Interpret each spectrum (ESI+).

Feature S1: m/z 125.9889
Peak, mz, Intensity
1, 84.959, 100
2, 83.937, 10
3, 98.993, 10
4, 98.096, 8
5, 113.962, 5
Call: Likely inorganic or metal-containing ion. Retention 1.1 min.

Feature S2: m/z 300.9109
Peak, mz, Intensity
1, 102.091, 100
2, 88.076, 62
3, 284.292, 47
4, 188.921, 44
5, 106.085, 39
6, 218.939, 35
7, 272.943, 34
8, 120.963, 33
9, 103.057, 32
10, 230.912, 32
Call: Small ions: 88.076 C4H10NO+. Retention 5.1 min.

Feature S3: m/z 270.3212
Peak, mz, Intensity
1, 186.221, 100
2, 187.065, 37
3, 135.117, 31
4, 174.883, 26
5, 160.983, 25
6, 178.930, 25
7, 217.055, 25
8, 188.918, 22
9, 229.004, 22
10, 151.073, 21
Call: No confident match or formula. Retention 5.2 min.

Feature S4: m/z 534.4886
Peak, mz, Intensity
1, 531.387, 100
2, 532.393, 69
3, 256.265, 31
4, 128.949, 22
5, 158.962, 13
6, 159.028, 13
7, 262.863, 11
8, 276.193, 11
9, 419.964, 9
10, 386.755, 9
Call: Best ion formula, uncertain: C32H65NNaO3+. This ion alone may not settle the call. Some main peaks are unassigned, so the spectrum may be mixed. Retention 6.8 min.

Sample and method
Instrument: maXis
Study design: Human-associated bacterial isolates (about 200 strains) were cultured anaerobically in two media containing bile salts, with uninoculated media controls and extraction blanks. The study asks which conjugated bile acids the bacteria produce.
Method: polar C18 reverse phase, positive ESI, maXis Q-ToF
Run type: blank
Title: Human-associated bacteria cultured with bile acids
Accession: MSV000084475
